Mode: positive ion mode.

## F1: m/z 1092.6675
strong (>30%): 89.059 [C4H9O2+] 133.085 [C6H13O3+] 177.112 [C8H17O4+]
medium (5-30%): 73.064 [C4H9O+] 87.044 [C4H7O2+] 131.069 [C6H11O3+] 159.099 175.096 [C8H15O4+] 203.124 219.123 [C10H19O5+] 221.138 [C10H21O5+] 309.188 [C14H29O7+] 397.244 1075.638 [C48H99O25+] 1092.662 [C48H102NO25+ (precursor)]
weak (<5%): 73.029 [C3H5O2+] 113.058 [C6H9O2+] 125.057 179.129 296.842 353.214 [C16H33O8+] 417.246 [C21H37O8+] 771.939
[M+NH4]+ of C48H98O25; best candidate, uncertain: OCCOCCOCCOCCOCCOCCOCCOCCOCCOCCOCCOCCOCCOCCOCCOCCOCCOCCOCCOCCOCCOCCOCCOCCO. Retention 11.3 min.
Chance of each structure for C48H98O25 [M+NH4]+: OCCOCCOCCOCCOCCOCCOCCOCCOCCOCCOCCOCCOCCOCCOCCOCCOCCOCCOCCOCCOCCOCCOCCOCCO: 66%; something else: 34%

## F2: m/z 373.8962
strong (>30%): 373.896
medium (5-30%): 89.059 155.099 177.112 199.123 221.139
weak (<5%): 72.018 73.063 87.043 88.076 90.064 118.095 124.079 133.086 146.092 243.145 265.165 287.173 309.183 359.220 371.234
Unknown. Retention 11.5 min.

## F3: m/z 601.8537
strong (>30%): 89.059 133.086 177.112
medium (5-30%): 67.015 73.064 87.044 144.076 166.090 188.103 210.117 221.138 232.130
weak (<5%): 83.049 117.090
No annotation. Retention 11.5 min.

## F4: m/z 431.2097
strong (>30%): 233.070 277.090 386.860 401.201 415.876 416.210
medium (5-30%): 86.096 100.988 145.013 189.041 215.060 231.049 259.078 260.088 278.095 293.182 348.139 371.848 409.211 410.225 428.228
Neutral losses: CH2O to 401.201. Retention 11.6 min.

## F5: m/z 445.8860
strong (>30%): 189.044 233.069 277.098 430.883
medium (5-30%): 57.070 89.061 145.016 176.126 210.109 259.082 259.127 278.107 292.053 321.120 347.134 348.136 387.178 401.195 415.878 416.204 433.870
Neutral losses: CH2O to 415.878. Retention 11.7 min.

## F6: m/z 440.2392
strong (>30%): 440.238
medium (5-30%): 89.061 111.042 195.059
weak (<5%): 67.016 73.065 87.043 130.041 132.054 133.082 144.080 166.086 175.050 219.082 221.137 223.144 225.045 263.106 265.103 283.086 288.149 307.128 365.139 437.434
Unassigned. Retention 11.8 min.

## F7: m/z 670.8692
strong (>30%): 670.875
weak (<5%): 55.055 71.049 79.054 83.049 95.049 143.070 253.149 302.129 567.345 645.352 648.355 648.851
Unassigned. Retention 11.8 min.

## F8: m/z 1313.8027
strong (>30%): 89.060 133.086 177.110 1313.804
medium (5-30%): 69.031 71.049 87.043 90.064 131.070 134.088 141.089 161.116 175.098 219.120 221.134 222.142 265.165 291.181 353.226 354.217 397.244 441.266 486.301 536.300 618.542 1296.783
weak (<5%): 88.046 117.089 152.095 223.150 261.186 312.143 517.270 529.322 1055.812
Tentative composition C58H122NO30+. What was isolated is the M+1 isotope of that ion. Retention 11.8 min.

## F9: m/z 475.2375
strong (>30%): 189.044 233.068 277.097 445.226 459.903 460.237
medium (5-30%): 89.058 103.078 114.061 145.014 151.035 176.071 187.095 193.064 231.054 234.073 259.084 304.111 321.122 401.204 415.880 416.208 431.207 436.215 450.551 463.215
Neutral losses: CH2O to 445.226. Retention 11.9 min.

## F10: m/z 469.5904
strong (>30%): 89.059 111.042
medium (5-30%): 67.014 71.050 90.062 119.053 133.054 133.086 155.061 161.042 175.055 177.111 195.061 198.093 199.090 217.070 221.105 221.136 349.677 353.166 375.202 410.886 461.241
Unknown. Retention 11.9 min.

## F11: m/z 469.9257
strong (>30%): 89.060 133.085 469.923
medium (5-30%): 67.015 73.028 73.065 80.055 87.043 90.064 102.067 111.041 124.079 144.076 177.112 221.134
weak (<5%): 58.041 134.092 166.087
Unknown. Retention 12.0 min.

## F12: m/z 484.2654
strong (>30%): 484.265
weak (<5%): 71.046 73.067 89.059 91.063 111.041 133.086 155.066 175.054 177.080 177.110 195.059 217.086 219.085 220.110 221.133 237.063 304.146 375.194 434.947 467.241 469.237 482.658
Neutral losses: NH3 to 467.241. Retention 12.0 min.

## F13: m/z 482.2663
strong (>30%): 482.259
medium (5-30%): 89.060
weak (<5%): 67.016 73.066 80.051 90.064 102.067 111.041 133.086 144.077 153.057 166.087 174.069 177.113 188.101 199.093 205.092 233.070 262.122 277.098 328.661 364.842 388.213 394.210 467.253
No annotation. Retention 12.0 min.

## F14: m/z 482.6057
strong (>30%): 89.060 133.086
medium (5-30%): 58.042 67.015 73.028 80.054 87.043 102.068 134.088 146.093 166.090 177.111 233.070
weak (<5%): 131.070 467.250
No annotation. Retention 12.0 min.

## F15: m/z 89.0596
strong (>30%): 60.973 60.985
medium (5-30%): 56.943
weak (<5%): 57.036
Tentative composition C4H9O2+. Much of the strong signal is not assigned to this ion. Retention 12.1 min.

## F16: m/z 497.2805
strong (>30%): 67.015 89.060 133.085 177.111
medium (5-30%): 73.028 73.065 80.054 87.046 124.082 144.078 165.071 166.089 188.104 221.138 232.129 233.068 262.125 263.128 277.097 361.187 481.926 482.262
Unassigned. Retention 12.1 min.

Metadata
Source: Mus musculus
MS platform: 6545 Q-TOF LC/MS
Study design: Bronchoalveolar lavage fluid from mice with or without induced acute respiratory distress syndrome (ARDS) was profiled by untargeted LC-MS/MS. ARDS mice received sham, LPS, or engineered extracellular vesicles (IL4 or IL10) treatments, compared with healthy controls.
Material: bronchoalveolar lavage fluid
Latitude and longitude as deposited: 40.00 N, 83.02 W
Treatment: no ARDS, untreated
Extract: chloroform-methanol-water (1:3:1)
Health: healthy
Project: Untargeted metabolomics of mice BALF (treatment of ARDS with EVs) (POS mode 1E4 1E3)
